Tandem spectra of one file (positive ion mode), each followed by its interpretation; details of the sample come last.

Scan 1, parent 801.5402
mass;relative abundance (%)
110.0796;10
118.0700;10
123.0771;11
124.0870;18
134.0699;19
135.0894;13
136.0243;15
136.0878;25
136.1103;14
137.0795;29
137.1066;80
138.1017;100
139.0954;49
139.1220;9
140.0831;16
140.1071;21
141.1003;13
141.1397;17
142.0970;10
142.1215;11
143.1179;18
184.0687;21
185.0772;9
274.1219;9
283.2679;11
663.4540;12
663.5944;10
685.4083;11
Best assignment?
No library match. No confident formula. Fragments with one fitting formula: 143.1179 C7H15N2O+, 140.1071 C8H14NO+, 139.1220 C8H15N2+, 137.1066 C8H13N2+. RT = 688 s

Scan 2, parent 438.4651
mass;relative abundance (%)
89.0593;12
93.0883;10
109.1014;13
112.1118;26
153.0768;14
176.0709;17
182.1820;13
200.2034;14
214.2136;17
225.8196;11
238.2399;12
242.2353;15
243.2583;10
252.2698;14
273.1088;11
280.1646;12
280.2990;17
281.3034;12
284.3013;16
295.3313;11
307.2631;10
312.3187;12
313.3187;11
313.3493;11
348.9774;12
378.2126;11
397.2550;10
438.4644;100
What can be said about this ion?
Tentative composition C29H60NO+. Much of the strong signal is not assigned to this ion. RT = 699 s

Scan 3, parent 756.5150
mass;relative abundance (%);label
94.0654;28;C6H8N+
95.0602;11;
96.0575;5;
97.0761;55;
98.0707;9;
123.0797;5;C8H11O+
184.0710;100;
201.1674;5;
337.2575;5;C17H37O6+
339.2840;5;
361.2613;5;
439.2203;6;C23H36O6P+
551.3333;21;C27H52O9P+
551.7490;6;
552.3328;11;
556.4050;5;
607.3951;24;C31H60O9P+
607.4830;5;C37H68O4P+
608.3784;10;
663.4601;25;
664.4563;15;C34H67NO9P+ (C7H8 lost)
665.4731;5;C35H70O9P+ (C6H5N lost)
685.4407;31;C37H66O9P+ (C4H9N lost)
686.4353;20;C36H65NO9P+ (C5H10 lost)
687.4544;9;C37H68O9P+ (C4H7N lost)
689.3704;5;
698.5085;5;C39H73NO7P+ (C2H2O2 lost)
752.8107;5;
Which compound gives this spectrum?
A weak lead: PS 35:2, C41H76NO10P, [M+H-H2O]+. RT = 685 s

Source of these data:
Organism: Homo sapiens
Acquired on: maXis
This injection: clinical group: cystic fibrosis; material: cystic fibrosis sputum; dose: pH 6.5; treatment: culture in medium at set pH
Project: WinCF pH Experiment Dec 2015
Accession: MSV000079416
